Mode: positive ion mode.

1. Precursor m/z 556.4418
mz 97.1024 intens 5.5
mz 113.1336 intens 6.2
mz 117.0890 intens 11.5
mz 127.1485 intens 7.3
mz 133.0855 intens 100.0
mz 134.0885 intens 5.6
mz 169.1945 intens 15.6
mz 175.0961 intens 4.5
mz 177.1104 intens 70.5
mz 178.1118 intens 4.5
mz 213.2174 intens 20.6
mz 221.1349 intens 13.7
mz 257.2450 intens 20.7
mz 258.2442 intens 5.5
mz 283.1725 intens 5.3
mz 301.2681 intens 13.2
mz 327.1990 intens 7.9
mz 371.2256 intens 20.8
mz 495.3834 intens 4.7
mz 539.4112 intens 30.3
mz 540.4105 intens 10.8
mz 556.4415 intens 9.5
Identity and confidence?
[M+NH4]+ of C28H58O9; a weak lead is Octaethylene glycol monododecyl ether, CCCCCCCCCCCCOCCOCCOCCOCCOCCOCCOCCOCCO or something close to it. Class: Organooxygen compounds. Observed at 8.6 min.
Peak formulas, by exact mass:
97.1024: C7H13+
113.1336: C8H17+
127.1485: C9H19+
133.0855: C6H13O3+
169.1945: C12H25+
175.0961: C8H15O4+
221.1349: C17H17+
257.2450: C16H33O2+
258.2442: C15H32NO2+
283.1725: C12H27O7+
327.1990: C14H31O8+
371.2256: C16H35O9+
495.3834: C26H55O8+ loss of C2H7NO
539.4112: C28H59O9+ loss of NH3
540.4105: C27H58NO9+ loss of CH4
556.4415: precursor
Possible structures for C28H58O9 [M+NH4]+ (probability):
Octaethylene glycol monododecyl ether, CCCCCCCCCCCCOCCOCCOCCOCCOCCOCCOCCOCCO (0.60)
none of these (0.40)

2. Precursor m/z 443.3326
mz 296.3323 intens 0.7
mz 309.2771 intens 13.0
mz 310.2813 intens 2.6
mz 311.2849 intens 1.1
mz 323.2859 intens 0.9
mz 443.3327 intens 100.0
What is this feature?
Tentative composition C25H45O6+. The selected precursor is its M+2 isotope peak. Observed at 8.8 min.

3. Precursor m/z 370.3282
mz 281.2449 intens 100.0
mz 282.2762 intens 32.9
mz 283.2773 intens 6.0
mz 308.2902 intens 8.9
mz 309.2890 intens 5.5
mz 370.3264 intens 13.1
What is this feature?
Likely formula C22H44NO3 ([M]+, ion C22H44NO3+). Observed at 7.8 min.
Peak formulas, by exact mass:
281.2449: C18H33O2+ loss of C4H11NO
282.2762: C18H36NO+ loss of C4H8O2
Possible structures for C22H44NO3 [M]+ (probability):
CCCCCCC=CCCCCCCCC(=O)OCC[N+](C)(C)CCO (in silico) (0.19)
none of these (0.81)

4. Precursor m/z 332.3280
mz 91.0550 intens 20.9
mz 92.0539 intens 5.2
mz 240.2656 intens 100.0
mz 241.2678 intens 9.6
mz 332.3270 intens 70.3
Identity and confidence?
[M]+ of C23H42N; a weak lead is dodecyl-[(4-ethylphenyl)methyl]-dimethylazanium, CCCCCCCCCCCC[N+](C)(C)Cc1ccc(CC)cc1 or something close to it. A better scan would help confirm this. Observed at 8.4 min.
Peak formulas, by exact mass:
91.0550: C7H7+
240.2656: C16H34N+ loss of C7H8
Possible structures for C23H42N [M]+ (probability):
dodecyl-[(4-ethylphenyl)methyl]-dimethylazanium, CCCCCCCCCCCC[N+](C)(C)Cc1ccc(CC)cc1 (0.54)
none of these (0.46)

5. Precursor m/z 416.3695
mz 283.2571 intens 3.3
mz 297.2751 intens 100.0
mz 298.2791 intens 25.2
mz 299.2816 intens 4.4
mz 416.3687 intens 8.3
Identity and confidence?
The ion is C24H50NO4+. A better scan would help confirm this. Observed at 8.5 min.
Peak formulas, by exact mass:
297.2751: C19H37O2+
416.3687: precursor

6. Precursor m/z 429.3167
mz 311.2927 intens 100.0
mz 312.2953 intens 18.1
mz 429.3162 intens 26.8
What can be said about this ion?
[M+Na]+ of C22H46O6; probably Laureth-5, CCCCCCCCCCCCOCCOCCOCCOCCOCCO or a near isomer. Class: Organooxygen compounds. Another ion of the same compound would help confirm this. Observed at 8.8 min.
Peak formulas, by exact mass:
311.2927: C20H39O2+
429.3162: precursor

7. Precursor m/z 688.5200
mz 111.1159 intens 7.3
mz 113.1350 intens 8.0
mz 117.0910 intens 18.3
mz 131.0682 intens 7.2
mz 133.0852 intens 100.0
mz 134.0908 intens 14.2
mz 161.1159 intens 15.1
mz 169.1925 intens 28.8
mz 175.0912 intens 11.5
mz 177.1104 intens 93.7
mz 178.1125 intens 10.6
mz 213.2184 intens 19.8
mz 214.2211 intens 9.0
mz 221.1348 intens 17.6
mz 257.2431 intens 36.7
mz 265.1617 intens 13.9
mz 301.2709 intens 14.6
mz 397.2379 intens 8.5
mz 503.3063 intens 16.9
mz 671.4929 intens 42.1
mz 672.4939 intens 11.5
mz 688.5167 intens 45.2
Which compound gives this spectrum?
[M+NH4]+ of C34H70O12; a weak lead is CCCCCCCCCCCCOCCOCCOCCOCCOCCOCCOCCOCCOCCOCCOCCO or something close to it. Class: Organooxygen compounds. Observed at 8.6 min.
Peak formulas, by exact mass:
111.1159: C8H15+
117.0910: C6H13O2+
133.0852: C6H13O3+
161.1159: C8H17O3+
221.1348: C17H17+
265.1617: C12H25O6+
301.2709: C18H37O3+
503.3063: C22H47O12+
671.4929: C34H71O12+ loss of NH3
688.5167: precursor
Possible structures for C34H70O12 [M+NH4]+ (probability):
CCCCCCCCCCCCOCCOCCOCCOCCOCCOCCOCCOCCOCCOCCOCCO (0.61)
none of these (0.39)

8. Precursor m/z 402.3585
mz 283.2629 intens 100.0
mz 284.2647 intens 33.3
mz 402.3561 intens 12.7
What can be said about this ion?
[M]+ of C23H48NO4; probably 2-hexadecanoyloxyethyl-bis(2-hydroxyethyl)-methylazanium, CCCCCCCCCCCCCCCC(=O)OCC[N+](C)(CCO)CCO or a near isomer. Observed at 8.1 min.
Peak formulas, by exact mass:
283.2629: C18H35O2+
402.3561: precursor
Possible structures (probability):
2-hexadecanoyloxyethyl-bis(2-hydroxyethyl)-methylazanium, CCCCCCCCCCCCCCCC(=O)OCC[N+](C)(CCO)CCO as [M]+ (0.70)
2-[2-[2-(methylamino)ethoxy]ethoxy]ethyl hexadecanoate, CCCCCCCCCCCCCCCC(=O)OCCOCCOCCNC as [M+H]+ (0.03)
none of these (0.27)

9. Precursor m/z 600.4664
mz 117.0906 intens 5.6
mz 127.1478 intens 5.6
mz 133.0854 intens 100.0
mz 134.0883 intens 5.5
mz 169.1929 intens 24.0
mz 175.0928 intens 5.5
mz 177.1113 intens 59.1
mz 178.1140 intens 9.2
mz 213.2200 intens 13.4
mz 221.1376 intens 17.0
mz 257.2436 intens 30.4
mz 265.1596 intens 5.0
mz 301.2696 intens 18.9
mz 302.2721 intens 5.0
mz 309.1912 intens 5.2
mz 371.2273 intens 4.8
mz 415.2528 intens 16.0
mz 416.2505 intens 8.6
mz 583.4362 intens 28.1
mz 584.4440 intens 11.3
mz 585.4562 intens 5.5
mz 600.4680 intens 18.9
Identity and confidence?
[M+NH4]+ of C30H62O10; a weak lead is Polidocanol, CCCCCCCCCCCCOCCOCCOCCOCCOCCOCCOCCOCCOCCO or something close to it. Class: Organooxygen compounds. Observed at 8.6 min.
Peak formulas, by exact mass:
117.0906: C6H13O2+
127.1478: C9H19+
133.0854: C6H13O3+
213.2200: C14H29O+
221.1376: C10H21O5+
265.1596: C19H21O+
309.1912: C14H29O7+
371.2273: C16H35O9+
415.2528: C18H39O10+
416.2505: C17H38NO10+
583.4362: C30H63O10+ loss of NH3
600.4680: precursor
Possible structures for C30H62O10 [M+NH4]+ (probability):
Polidocanol, CCCCCCCCCCCCOCCOCCOCCOCCOCCOCCOCCOCCOCCO (0.58)
none of these (0.42)

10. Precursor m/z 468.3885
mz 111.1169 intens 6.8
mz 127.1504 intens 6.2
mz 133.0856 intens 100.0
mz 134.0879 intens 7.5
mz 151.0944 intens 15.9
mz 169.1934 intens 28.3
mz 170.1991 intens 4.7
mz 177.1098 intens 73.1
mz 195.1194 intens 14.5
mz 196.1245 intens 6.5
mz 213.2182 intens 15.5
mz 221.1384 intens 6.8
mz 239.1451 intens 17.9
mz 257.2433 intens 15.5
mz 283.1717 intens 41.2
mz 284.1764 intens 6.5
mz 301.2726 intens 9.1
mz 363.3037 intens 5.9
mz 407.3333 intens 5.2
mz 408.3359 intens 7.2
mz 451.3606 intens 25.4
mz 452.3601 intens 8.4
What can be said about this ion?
[M+NH4]+ of C24H50O7; a weak lead is Hexaethylene glycol monododecyl ether, CCCCCCCCCCCCOCCOCCOCCOCCOCCOCCO or something close to it. Class: Organooxygen compounds. Observed at 8.7 min.
Peak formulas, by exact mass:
111.1169: C8H15+
169.1934: C12H25+
283.1717: C12H27O7+
407.3333: C22H47O6+ loss of C2H7NO
408.3359: C21H46NO6+ loss of C3H8O
451.3606: C24H51O7+ loss of NH3
452.3601: C23H50NO7+ loss of CH4
Possible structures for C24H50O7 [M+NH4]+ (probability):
Hexaethylene glycol monododecyl ether, CCCCCCCCCCCCOCCOCCOCCOCCOCCOCCO (0.54)
none of these (0.46)

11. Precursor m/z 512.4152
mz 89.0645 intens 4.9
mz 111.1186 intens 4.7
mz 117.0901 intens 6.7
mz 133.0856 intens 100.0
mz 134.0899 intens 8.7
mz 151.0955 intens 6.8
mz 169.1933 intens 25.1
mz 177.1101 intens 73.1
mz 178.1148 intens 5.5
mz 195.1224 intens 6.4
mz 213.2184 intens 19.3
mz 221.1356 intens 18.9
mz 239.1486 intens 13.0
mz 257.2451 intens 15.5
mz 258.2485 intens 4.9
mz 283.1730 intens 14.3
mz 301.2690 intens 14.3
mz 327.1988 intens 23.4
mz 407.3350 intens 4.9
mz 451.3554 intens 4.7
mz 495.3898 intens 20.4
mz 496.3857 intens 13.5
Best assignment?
[M+NH4]+ of C26H54O8; a weak lead is Dodecylheptaglycol, CCCCCCCCCCCCOCCOCCOCCOCCOCCOCCOCCO or something close to it. Class: Organooxygen compounds. Observed at 8.7 min.
Peak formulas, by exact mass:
111.1186: C8H15+
117.0901: C6H13O2+
133.0856: C6H13O3+
151.0955: C6H15O4+
169.1933: C12H25+
195.1224: C8H19O5+
221.1356: C10H21O5+
239.1486: C10H23O6+
257.2451: C16H33O2+
283.1730: C12H27O7+
327.1988: C14H31O8+
407.3350: C22H47O6+
495.3898: C26H55O8+ loss of NH3
496.3857: C25H54NO8+ loss of CH4
Possible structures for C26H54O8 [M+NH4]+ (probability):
Dodecylheptaglycol, CCCCCCCCCCCCOCCOCCOCCOCCOCCOCCOCCO (0.64)
none of these (0.36)

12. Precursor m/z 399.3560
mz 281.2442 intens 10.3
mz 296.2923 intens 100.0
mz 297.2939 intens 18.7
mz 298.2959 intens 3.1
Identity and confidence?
[M+H]+ of C23H46N2O3; probably pendecamaine, CCCCCCCCCCCCCCCC(=O)NCCC[N+](C)(C)CC(=O)[O-] or a near isomer. Class: Carboxylic acids and derivatives. Observed at 7.7 min.
Peak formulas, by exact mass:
281.2442: C18H33O2+
296.2923: C19H38NO+
Possible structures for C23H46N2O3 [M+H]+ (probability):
pendecamaine, CCCCCCCCCCCCCCCC(=O)NCCC[N+](C)(C)CC(=O)[O-] (0.80)
none of these (0.20)

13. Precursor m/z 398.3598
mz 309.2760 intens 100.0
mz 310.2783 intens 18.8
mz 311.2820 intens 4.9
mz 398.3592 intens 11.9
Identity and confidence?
[M]+ of C24H48NO3; a weak lead is CCCCCCCCC=CCCCCCCCC(=O)OCC[N+](C)(C)CCO or something close to it. Class: Fatty Acyls. Observed at 8.5 min.
Peak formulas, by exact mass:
309.2760: C20H37O2+ loss of C4H11NO
398.3592: precursor
Possible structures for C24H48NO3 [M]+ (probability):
CCCCCCCCC=CCCCCCCCC(=O)OCC[N+](C)(C)CCO (0.58)
none of these (0.42)

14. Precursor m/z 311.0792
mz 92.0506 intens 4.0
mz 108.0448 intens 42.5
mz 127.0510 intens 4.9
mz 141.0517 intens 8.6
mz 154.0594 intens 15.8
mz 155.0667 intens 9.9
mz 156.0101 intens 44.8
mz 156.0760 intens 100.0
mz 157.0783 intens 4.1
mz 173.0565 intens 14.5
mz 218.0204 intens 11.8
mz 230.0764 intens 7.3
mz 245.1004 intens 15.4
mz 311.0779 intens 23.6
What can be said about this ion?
Likely Sulfadimethoxine, COc1cc(NS(=O)(=O)c2ccc(N)cc2)nc(OC)n1 (C12H14N4O4S, [M+H]+). Class: Benzene and substituted derivatives. Observed at 4.7 min.
Peak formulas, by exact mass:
108.0448: C6H6NO+
127.0510: C5H7N2O2+
154.0594: C6H8N3O2+
156.0760: C6H10N3O2+
173.0565: C6H9N2O4+
245.1004: C12H13N4O2+ loss of H2O2S
311.0779: precursor
Possible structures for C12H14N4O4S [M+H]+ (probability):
Sulfadimethoxine, COc1cc(NS(=O)(=O)c2ccc(N)cc2)nc(OC)n1 (0.78)
sulphamoprine, COc1cc(OC)nc(NS(=O)(=O)c2ccc(N)cc2)n1 (0.09)
Sulfadoxine, COc1ncnc(NS(=O)(=O)c2ccc(N)cc2)c1OC (0.05)
none of these (0.08)

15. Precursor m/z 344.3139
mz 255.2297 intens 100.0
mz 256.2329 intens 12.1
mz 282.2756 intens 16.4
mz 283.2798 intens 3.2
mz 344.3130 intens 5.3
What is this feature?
Tentative composition C20H42NO3+. Observed at 7.6 min.
Peak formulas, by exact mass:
255.2297: C16H31O2+ loss of C4H11NO
344.3130: precursor

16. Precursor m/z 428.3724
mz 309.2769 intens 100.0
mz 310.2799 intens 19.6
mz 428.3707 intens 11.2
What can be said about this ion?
[M]+ of C25H50NO4; a weak lead is CCCCCCCCC=CCCCCCCCC(=O)OCC[N+](C)(CCO)CCO or something close to it. Observed at 8.3 min.
Peak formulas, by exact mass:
309.2769: C20H37O2+
428.3707: precursor
Possible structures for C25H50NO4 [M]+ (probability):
CCCCCCCCC=CCCCCCCCC(=O)OCC[N+](C)(CCO)CCO (0.59)
none of these (0.41)

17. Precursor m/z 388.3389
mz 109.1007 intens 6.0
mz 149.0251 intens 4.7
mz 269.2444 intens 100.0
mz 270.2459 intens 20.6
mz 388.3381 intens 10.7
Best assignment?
Likely formula C22H46NO4 ([M]+, ion C22H46NO4+). Observed at 7.7 min.
Peak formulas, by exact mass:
109.1007: C8H13+
269.2444: C17H33O2+
388.3381: precursor
Possible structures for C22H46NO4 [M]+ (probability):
CCCCCCCCCCCCCCC(=O)OCC[N+](C)(CCO)CCO (in silico) (0.14)
CCCCCCCCCCCCCC(=O)OCCC[N+](C)(C)CC(O)CO (in silico) (0.03)
CCCCCCCCCCCCCC(=O)OCCC[N+](C)(CCO)CCO (in silico) (0.03)
none of these (0.80)

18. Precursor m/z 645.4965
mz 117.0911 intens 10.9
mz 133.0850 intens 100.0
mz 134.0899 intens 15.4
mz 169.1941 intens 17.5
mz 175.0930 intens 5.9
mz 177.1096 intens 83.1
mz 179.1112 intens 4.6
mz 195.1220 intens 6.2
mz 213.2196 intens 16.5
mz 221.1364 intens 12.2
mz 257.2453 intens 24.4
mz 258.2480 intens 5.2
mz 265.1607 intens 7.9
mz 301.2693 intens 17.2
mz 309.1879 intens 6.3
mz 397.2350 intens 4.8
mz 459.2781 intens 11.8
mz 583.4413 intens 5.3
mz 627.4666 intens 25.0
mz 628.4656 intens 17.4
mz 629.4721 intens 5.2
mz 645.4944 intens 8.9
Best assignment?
Mass differences fit NH3 to 628.4656. Fragments with one fitting formula: 169.1941 C12H25+. No confident formula. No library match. Observed at 8.6 min.

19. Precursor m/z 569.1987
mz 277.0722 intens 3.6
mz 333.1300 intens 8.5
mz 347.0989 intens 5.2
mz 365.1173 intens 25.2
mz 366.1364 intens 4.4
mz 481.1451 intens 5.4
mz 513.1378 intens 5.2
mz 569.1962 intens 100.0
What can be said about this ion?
Mass differences fit C4H8 to 513.1378. Tentative formulas, best first: C25H33N2O13+ 0.17. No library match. Observed at 7.0 min.

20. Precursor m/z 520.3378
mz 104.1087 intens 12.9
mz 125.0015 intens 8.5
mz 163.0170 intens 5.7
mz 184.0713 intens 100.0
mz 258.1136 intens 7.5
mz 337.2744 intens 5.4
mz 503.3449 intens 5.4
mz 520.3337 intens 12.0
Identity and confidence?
Likely formula C26H50NO7P ([M+H]+, ion C26H51NO7P+). Observed at 7.5 min.
Peak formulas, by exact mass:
104.1087: C5H14NO+
125.0015: C2H6O4P+
184.0713: C5H15NO4P+
258.1136: C15H16NO3+
337.2744: C21H37O3+
520.3337: precursor

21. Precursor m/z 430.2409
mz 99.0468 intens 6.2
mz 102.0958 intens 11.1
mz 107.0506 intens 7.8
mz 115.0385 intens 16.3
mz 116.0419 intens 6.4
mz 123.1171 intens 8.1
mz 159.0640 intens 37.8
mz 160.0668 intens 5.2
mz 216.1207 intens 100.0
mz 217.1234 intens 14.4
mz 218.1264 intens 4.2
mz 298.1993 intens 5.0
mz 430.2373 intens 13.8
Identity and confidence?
Likely COC(=O)CCC(=O)OCCN1C(C)(C)CC(OC(=O)CCC(=O)OC)CC1(C)C (C21H35NO8, [M+H]+). Class: Carboxylic acids and derivatives. Observed at 4.1 min.
Peak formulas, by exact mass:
107.0506: C7H7O+
115.0385: C5H7O3+
123.1171: C9H15+
159.0640: C7H11O4+
216.1207: C10H18NO4+
298.1993: C16H28NO4+
Possible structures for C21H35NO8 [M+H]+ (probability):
COC(=O)CCC(=O)OCCN1C(C)(C)CC(OC(=O)CCC(=O)OC)CC1(C)C (0.77)
none of these (0.23)

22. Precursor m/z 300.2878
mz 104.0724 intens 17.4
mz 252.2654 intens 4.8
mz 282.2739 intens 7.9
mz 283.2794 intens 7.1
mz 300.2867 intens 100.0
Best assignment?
Likely formula C18H37NO2 ([M+H]+, ion C18H38NO2+). Observed at 7.3 min.

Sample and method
Study organism: Homo sapiens
Instrument: maXis
Health: no asthma
Material: child mattress dust
Study: Mattress Dust
MassIVE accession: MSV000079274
